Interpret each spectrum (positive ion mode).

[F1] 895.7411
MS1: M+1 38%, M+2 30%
{"productMz": [67.0547, 81.0702, 88.0310, 91.0763, 91.9487, 91.9551, 93.0706, 95.0858, 109.1011, 141.0518, 319.2257, 613.4789, 639.4923, 895.7386], "y": [923, 1707, 846, 696, 2496, 1775, 897, 1252, 1068, 813, 2400, 2551, 1812, 10000], "ion": ["C5H7+", "C6H9+", "C7H4+•", "C4H11O2+", "", "", "C7H9+", "C7H11+", "C8H13+", "C5H10NaO3+", "", "C37H66NaO5+", "", "C55H100NaO7+ (precursor)"]}
Interpretation: Best ion formula, uncertain: C55H100NaO7+. Retention 19.1 min. Energy setting: 27.5.

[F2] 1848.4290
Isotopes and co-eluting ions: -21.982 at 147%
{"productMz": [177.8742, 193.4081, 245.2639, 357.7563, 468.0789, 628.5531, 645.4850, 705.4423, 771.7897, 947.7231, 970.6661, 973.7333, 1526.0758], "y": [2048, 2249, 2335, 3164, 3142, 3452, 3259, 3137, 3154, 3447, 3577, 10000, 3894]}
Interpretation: Best ion formula, uncertain: C120H192NaO12+. Another ion of the same compound would help confirm this. Some main peaks are unassigned, so the spectrum may be mixed. Retention 19.2 min. Energy setting: 27.5.

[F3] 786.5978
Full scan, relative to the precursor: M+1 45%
{"productMz": [91.9494, 91.9545, 128.0844, 184.0740], "y": [352, 284, 275, 10000], "ion": ["", "", "", "C5H15NO4P+"]}
Interpretation: Best ion formula, uncertain: C44H85NO8P+. (p = 0.86). Retention 19.2 min. Energy setting: 27.5.

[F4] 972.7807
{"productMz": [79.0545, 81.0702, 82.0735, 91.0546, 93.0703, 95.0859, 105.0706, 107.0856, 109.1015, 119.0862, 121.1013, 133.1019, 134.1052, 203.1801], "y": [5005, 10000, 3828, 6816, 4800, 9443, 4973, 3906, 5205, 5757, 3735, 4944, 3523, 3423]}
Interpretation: Fragments with one fitting formula: 133.1019 C10H13+, 121.1013 C9H13+, 119.0862 C9H11+, 109.1015 C8H13+, 107.0856 C8H11+, 105.0706 C8H9+, 95.0859 C7H11+, 93.0703 C7H9+, 91.0546 C7H7+, 81.0702 C6H9+, 79.0545 C6H7+. Possible markers: 91.0546 (benzyl or tropylium). Formula: undetermined. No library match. Retention 19.2 min. Energy setting: 27.5.

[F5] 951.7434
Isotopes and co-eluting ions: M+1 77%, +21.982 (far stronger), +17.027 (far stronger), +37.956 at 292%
{"productMz": [67.0546, 81.0702, 91.0545, 91.9511, 93.0701, 95.0859, 119.0860, 121.1017, 133.1013, 269.2270, 287.2371, 311.2384, 337.2754, 951.7454], "y": [8174, 8760, 4929, 10000, 5679, 8799, 6543, 5264, 5918, 5430, 4836, 4805, 8975, 6284], "ion": ["C5H7+", "C6H9+", "C7H7+", "", "C7H9+", "C7H11+", "C9H11+", "C9H13+", "C10H13+", "C20H29+", "C20H31O+", "C22H31O+", "C21H37O3+", "C63H99O6+ (precursor)"]}
Interpretation: Best ion formula, uncertain: C63H99O6+. (p = 0.59). Retention 19.2 min. Energy setting: 27.5.

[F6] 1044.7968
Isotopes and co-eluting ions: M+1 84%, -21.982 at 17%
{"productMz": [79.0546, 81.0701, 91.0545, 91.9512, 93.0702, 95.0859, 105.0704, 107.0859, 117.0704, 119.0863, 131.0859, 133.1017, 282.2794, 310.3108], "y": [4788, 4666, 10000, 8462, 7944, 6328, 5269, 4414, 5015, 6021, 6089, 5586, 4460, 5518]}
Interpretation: Fragments with one fitting formula: 133.1017 C10H13+, 131.0859 C10H11+, 119.0863 C9H11+, 117.0704 C9H9+, 107.0859 C8H11+, 105.0704 C8H9+, 95.0859 C7H11+, 93.0702 C7H9+, 91.0545 C7H7+, 81.0701 C6H9+, 79.0546 C6H7+. Possible markers: 91.0545 (benzyl or tropylium). Formula: undetermined. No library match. Retention 19.2 min. Energy setting: 27.5.

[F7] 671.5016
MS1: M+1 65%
{"productMz": [67.0546, 79.0545, 81.0703, 91.0547, 91.9524, 93.0702, 95.0858, 105.0704, 107.0858, 117.0707, 119.0860, 121.1018, 131.0860, 133.1019], "y": [7178, 6226, 4897, 7954, 10000, 4541, 3979, 6807, 3560, 3870, 4585, 4434, 3850, 4512], "ion": ["C5H7+", "C6H7+", "C6H9+", "C7H7+", "", "C7H9+", "C7H11+", "C8H9+", "C8H11+", "C9H9+", "C9H11+", "C9H13+", "C10H11+", "C10H13+"]}
Interpretation: Best ion formula, uncertain: C45H67O4+. (p = 0.83). Retention 19.2 min. Energy setting: 27.5.

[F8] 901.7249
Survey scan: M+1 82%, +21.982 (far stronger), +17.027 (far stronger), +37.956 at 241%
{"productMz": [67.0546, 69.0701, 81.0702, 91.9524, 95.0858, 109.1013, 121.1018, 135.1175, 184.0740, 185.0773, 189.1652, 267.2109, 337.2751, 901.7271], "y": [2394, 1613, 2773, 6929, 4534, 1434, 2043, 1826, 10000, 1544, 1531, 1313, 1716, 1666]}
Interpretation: Fragments with one fitting formula: 135.1175 C10H15+, 121.1018 C9H13+, 109.1013 C8H13+, 95.0858 C7H11+, 81.0702 C6H9+, 69.0701 C5H9+, 67.0546 C5H7+. Formula: undetermined. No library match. Retention 19.2 min. Energy setting: 27.5.

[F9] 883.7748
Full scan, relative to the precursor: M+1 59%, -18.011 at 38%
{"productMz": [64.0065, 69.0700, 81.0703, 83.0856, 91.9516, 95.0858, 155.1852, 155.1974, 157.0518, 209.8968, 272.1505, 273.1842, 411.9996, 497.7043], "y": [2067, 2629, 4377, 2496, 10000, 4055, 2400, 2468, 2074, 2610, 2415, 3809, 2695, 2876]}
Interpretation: Best ion formula, uncertain: C53H104NO8+. The selected precursor is its M+1 isotope peak. Retention 19.2 min. Energy setting: 27.5.

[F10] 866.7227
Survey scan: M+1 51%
{"productMz": [67.0548, 81.0701, 91.9539, 93.0703, 95.0856, 105.0704, 107.0857, 109.1019, 121.1014, 342.6549, 465.1202, 517.8346, 521.4577, 814.1612], "y": [4487, 5273, 10000, 3242, 5898, 3455, 4036, 7549, 4719, 3374, 3735, 3496, 4563, 4126], "ion": ["C5H7+", "C6H9+", "", "C7H9+", "C7H11+", "C8H9+", "C8H11+", "C8H13+", "C9H13+", "", "", "", "C33H61O4+", ""]}
Interpretation: Best ion formula, uncertain: C55H96NO6+. (p = 0.74). Retention 19.3 min. Energy setting: 27.5.

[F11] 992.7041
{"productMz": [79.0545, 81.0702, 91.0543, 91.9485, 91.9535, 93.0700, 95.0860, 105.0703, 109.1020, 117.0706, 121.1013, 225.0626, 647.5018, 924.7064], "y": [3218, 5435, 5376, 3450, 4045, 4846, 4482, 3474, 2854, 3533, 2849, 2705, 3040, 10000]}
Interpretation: Fragments with one fitting formula: 121.1013 C9H13+, 117.0706 C9H9+, 109.1020 C8H13+, 105.0703 C8H9+, 95.0860 C7H11+, 93.0700 C7H9+, 91.0543 C7H7+, 81.0702 C6H9+, 79.0545 C6H7+. Possible markers: 91.0543 (benzyl or tropylium). Formula: undetermined. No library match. The spectrum may be mixed. Retention 19.3 min. Energy setting: 27.5.

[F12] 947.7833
{"productMz": [67.0545, 79.0545, 81.0701, 91.9530, 93.0702, 95.0858, 105.0705, 109.1019, 123.1173, 133.1020, 619.4700, 621.4860, 645.4864, 667.4728], "y": [6001, 3444, 10000, 4415, 4644, 6339, 4549, 4430, 3679, 4463, 9304, 3863, 6349, 3908], "ion": ["C5H7+", "C6H7+", "C6H9+", "", "C7H9+", "C7H11+", "C8H9+", "C8H13+", "C9H15+", "C10H13+", "", "", "", "C40H63N2O6+"]}
Interpretation: Best ion formula, uncertain: C60H103N2O6+. Another ion of the same compound would help confirm this. (p = 0.75) The spectrum may be mixed. Retention 19.3 min. Energy setting: 27.5.

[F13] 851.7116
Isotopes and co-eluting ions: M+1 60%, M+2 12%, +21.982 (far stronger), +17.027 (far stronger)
{"productMz": [67.0545, 81.0702, 91.9500, 91.9551, 95.0862, 97.1017, 121.1021, 148.1770, 149.1332, 157.8386, 170.2183, 261.2234, 571.4717, 597.4865], "y": [4561, 8589, 10000, 3777, 8999, 3750, 3857, 3135, 4746, 4041, 3965, 4790, 4531, 4424], "ion": ["C5H7+", "C6H9+", "", "", "C7H11+", "C7H13+", "C9H13+", "", "C11H17+", "", "", "C18H29O+", "C37H63O4+", "C39H65O4+"]}
Interpretation: Best ion formula, uncertain: C55H95O6+. (p = 0.65). Retention 19.3 min. Energy setting: 27.5.

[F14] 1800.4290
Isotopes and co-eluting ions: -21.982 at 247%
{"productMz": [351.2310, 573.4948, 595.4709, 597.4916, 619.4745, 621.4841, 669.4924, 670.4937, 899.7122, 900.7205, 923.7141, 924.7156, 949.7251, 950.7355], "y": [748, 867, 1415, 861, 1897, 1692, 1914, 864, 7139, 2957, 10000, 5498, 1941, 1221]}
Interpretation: Best ion formula, uncertain: C116H192NaO12+. Another ion of the same compound would help confirm this. Some main peaks are unassigned, so the spectrum may be mixed. Retention 19.4 min. Energy setting: 27.5.

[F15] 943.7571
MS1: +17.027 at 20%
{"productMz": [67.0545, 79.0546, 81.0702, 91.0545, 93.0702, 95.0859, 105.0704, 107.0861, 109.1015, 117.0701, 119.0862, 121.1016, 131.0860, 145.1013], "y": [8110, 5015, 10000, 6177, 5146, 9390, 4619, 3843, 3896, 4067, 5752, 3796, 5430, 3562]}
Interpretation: Best ion formula, uncertain: C61H100NO6+. Retention 19.4 min. Energy setting: 27.5.

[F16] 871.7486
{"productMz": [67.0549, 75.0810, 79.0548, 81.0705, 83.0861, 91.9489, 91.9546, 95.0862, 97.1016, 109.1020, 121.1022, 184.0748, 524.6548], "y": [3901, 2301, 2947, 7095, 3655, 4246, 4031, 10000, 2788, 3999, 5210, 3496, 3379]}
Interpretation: Fragments with one fitting formula: 121.1022 C9H13+, 109.1020 C8H13+, 97.1016 C7H13+, 95.0862 C7H11+, 83.0861 C6H11+, 81.0705 C6H9+, 79.0548 C6H7+, 75.0810 C4H11O+, 67.0549 C5H7+. Formula: undetermined. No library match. Retention 19.4 min. Energy setting: 27.5.

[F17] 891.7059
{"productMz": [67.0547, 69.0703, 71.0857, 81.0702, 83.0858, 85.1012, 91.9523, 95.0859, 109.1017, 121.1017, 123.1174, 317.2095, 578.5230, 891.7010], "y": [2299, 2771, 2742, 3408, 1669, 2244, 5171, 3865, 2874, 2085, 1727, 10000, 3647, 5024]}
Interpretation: Fragments with one fitting formula: 123.1174 C9H15+, 121.1017 C9H13+, 109.1017 C8H13+, 95.0859 C7H11+, 85.1012 C6H13+, 83.0858 C6H11+, 81.0702 C6H9+, 71.0857 C5H11+, 69.0703 C5H9+, 67.0547 C5H7+. Formula: undetermined. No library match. The spectrum may be mixed. Retention 19.4 min. Energy setting: 27.5.

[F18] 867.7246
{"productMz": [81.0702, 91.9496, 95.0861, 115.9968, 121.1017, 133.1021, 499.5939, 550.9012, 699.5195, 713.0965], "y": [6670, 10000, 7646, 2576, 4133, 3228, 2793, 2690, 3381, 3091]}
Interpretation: Best ion formula, uncertain: C55H96NO6+. The selected precursor is its M+1 isotope peak. Retention 19.4 min. Energy setting: 27.5.

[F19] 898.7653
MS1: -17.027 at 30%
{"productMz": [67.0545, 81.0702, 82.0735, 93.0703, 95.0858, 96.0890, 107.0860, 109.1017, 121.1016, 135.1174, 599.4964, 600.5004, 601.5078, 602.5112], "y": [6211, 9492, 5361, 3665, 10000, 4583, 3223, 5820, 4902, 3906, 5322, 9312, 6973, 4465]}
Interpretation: Fragments with one fitting formula: 135.1174 C10H15+, 121.1016 C9H13+, 109.1017 C8H13+, 107.0860 C8H11+, 95.0858 C7H11+, 93.0703 C7H9+, 81.0702 C6H9+, 67.0545 C5H7+. Formula: undetermined. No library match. Retention 19.4 min. Energy setting: 27.5.

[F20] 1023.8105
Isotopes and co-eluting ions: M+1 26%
{"productMz": [79.0544, 81.0701, 91.0545, 91.9533, 92.0578, 93.0701, 95.0859, 109.1018, 117.0704, 119.0863, 131.0862, 133.1021, 145.1020, 298.0748], "y": [6631, 7930, 7310, 10000, 3689, 6514, 9478, 4175, 4431, 3645, 5884, 6772, 3442, 3926], "ion": ["C6H7+", "C6H9+", "C7H7+", "", "", "C7H9+", "C7H11+", "C8H13+", "C9H9+", "C9H11+", "C10H11+", "C10H13+", "C11H13+", "C19H10N2O2+•"]}
Interpretation: The ion is C66H107N2O6+. Another ion of the same compound would help confirm this. (p = 0.93). Retention 19.4 min. Energy setting: 27.5.

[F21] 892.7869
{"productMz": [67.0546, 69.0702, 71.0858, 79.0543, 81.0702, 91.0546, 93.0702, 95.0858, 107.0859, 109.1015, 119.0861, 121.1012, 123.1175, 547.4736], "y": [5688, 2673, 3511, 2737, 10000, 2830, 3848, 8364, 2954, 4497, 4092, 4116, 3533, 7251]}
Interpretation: Best ion formula, uncertain: C55H104NO7+. The spectrum may be mixed. Retention 19.4 min. Energy setting: 27.5.

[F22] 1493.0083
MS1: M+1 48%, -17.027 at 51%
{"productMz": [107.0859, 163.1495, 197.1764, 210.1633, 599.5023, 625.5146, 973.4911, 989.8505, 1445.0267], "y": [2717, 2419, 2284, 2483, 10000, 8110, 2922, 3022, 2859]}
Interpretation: Fragments with one fitting formula: 163.1495 C12H19+, 107.0859 C8H11+. Formula: undetermined. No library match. Retention 19.5 min. Energy setting: 27.5.

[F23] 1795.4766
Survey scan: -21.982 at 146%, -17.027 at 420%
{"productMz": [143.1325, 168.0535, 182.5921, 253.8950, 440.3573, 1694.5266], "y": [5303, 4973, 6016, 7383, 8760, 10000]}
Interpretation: The ion is C116H196NO12+. Another ion of the same compound would help confirm this. Some main peaks are unassigned, so the spectrum may be mixed. Retention 19.5 min. Energy setting: 27.5.

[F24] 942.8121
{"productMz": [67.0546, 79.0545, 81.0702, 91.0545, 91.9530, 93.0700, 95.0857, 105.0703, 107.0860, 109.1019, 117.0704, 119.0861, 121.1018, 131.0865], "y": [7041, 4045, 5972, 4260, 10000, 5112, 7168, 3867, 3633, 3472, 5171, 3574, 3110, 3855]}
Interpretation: Fragments with one fitting formula: 131.0865 C10H11+, 121.1018 C9H13+, 119.0861 C9H11+, 117.0704 C9H9+, 109.1019 C8H13+, 107.0860 C8H11+, 105.0703 C8H9+, 95.0857 C7H11+, 93.0700 C7H9+, 91.0545 C7H7+, 81.0702 C6H9+, 79.0545 C6H7+, 67.0546 C5H7+. Possible markers: 91.0545 (benzyl or tropylium). Formula: undetermined. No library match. The spectrum may be mixed. Retention 19.5 min. Energy setting: 27.5.

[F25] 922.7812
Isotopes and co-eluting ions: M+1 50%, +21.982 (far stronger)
{"productMz": [67.0545, 69.0702, 81.0702, 83.0858, 91.9529, 93.0704, 95.0858, 107.0861, 109.1018, 121.1019, 135.1175, 161.1333, 624.5014, 625.5083], "y": [6172, 3135, 10000, 3403, 4927, 5244, 9751, 3730, 5615, 3845, 2825, 2959, 2871, 3296], "ion": ["C5H7+", "C5H9+", "C6H9+", "C6H11+", "", "C7H9+", "C7H11+", "C8H11+", "C8H13+", "C9H13+", "C10H15+", "C12H17+", "C40H66NO4+", "C40H67NO4+•"]}
Interpretation: Best ion formula, uncertain: C59H104NO6+. (p = 0.75). Retention 19.5 min. Energy setting: 27.5.

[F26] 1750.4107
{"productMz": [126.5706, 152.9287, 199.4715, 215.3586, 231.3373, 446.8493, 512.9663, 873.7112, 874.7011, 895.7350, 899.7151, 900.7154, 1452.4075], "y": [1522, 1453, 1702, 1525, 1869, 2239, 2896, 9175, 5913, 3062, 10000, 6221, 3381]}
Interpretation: Best ion formula, uncertain: C114H189O12+. Another ion of the same compound would help confirm this. Some main peaks are unassigned, so the spectrum may be mixed. Retention 19.5 min. Energy setting: 27.5.

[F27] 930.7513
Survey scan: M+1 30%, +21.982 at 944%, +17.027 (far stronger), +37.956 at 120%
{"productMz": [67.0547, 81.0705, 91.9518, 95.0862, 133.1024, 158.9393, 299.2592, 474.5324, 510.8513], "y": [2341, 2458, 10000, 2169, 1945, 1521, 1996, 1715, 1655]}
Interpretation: Best ion formula, uncertain: C60H100NO6+. Some main peaks are unassigned, so the spectrum may be mixed. Retention 19.5 min. Energy setting: 27.5.

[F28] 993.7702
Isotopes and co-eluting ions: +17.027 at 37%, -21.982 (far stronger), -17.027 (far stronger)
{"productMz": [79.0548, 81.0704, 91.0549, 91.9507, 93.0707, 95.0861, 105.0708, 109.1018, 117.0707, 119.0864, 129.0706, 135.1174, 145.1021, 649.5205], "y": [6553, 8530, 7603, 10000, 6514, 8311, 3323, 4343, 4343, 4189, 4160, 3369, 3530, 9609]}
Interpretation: Best ion formula, uncertain: C65H102NO6+. The selected precursor is its M+1 isotope peak. (p = 0.67). Retention 19.5 min. Energy setting: 27.5.

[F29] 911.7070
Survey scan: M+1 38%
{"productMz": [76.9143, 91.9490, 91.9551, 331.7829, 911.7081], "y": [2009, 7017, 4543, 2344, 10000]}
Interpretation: Best ion formula, uncertain: C58H96NaO6+. Another ion of the same compound would help confirm this. Some main peaks are unassigned, so the spectrum may be mixed. Retention 19.5 min. Energy setting: 27.5.

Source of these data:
Organism: Mus musculus
Mass spectrometer: Thermo Q Exactive Orbitrap
Treatment: dimethyl fumarate
Medium: control diet
Material: blood plasma
Sample: diet: ctrl
Project: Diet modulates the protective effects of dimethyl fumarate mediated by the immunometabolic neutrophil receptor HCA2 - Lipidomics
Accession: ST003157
